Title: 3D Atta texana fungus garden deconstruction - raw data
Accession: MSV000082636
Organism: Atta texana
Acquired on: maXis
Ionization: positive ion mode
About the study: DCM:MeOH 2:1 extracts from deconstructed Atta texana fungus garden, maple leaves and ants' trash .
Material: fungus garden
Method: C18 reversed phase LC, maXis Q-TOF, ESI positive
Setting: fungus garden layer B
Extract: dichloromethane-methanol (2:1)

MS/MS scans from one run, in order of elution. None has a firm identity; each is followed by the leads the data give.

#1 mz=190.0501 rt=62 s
> 30 %: 162.0553 [C9H8NO2+ loss of CO]
10–30 %: 116.0497 [C8H6N+ loss of C2H2O3] / 144.0451 [C9H6NO+ loss of CH2O2] / 163.0580
≤ 10 %: 117.0531 / 134.0591 / 145.0495 / 164.0561 / 190.0496 [C10H8NO3+ precursor]
Assignment: Likely Kynurenic acid, O=C(O)c1cc(=O)c2ccccc2[nH]1 (C10H7NO3, [M+H]+). Class: Quinolines and derivatives.
Chance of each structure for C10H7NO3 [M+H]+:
Kynurenic acid, O=C(O)c1cc(=O)c2ccccc2[nH]1 (0.80)
8-hydroxy-2-quinolinecarboxylic acid, O=C(O)c1ccc2cccc(O)c2n1 (0.05)
other (0.15)

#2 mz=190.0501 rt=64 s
> 30 %: 162.0551 [C9H8NO2+ loss of CO]
10–30 %: 116.0501 [C8H6N+ loss of C2H2O3] / 144.0443 [C9H6NO+ loss of CH2O2] / 163.0583
≤ 10 %: 134.0602 [C8H8NO+ loss of C2O2] / 145.0465 / 164.0614 / 190.0481 [C10H8NO3+ precursor]
Assignment: Likely Kynurenic acid, O=C(O)c1cc(=O)c2ccccc2[nH]1 (C10H7NO3, [M+H]+). Class: Quinolines and derivatives.
Chance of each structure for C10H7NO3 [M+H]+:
Kynurenic acid, O=C(O)c1cc(=O)c2ccccc2[nH]1 (0.80)
8-hydroxy-2-quinolinecarboxylic acid, O=C(O)c1ccc2cccc(O)c2n1 (0.05)
other (0.15)

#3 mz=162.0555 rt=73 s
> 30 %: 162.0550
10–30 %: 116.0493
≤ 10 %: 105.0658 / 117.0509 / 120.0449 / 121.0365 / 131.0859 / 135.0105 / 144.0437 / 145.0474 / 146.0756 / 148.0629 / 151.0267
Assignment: Best ion formula, uncertain: C9H8NO2+. This scan alone may not settle the call.

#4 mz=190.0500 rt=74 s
> 30 %: 162.0550 [C9H8NO2+ loss of CO]
10–30 %: 116.0496 [C8H6N+ loss of C2H2O3] / 144.0442 [C9H6NO+ loss of CH2O2] / 163.0580
≤ 10 %: 134.0604 / 145.0480 / 190.0487 [C10H8NO3+ precursor]
Assignment: Likely Kynurenic acid, O=C(O)c1cc(=O)c2ccccc2[nH]1 (C10H7NO3, [M+H]+). Class: Quinolines and derivatives.
Chance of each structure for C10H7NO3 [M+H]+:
Kynurenic acid, O=C(O)c1cc(=O)c2ccccc2[nH]1 (0.80)
8-hydroxy-2-quinolinecarboxylic acid, O=C(O)c1ccc2cccc(O)c2n1 (0.05)
other (0.15)

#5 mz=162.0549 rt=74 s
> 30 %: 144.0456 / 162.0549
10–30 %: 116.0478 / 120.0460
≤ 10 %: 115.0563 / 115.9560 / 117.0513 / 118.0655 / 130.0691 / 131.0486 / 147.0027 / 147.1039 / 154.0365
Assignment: Composition C9H8NO2+; not identified further. This scan alone may not settle the call.

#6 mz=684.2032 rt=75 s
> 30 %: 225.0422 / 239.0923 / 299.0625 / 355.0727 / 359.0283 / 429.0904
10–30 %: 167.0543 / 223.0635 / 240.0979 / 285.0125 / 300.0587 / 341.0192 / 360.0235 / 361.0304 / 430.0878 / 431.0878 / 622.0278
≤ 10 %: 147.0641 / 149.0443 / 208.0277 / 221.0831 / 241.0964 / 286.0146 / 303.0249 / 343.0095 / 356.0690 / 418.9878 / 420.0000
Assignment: Likely siloxane background ion.

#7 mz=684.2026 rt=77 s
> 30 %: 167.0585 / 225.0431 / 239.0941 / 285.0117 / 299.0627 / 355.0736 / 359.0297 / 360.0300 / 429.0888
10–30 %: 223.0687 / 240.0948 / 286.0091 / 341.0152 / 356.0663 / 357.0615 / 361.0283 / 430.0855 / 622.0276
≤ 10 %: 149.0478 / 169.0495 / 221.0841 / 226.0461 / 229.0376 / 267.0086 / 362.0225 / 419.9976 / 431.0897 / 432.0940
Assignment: Likely siloxane background ion.

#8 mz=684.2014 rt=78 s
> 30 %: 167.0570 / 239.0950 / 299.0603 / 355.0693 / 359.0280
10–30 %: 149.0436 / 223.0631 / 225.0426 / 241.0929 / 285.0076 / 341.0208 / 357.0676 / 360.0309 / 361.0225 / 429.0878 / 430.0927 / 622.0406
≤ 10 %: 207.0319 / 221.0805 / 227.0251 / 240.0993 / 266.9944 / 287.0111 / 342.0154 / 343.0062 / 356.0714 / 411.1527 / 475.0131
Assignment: Likely siloxane background ion.
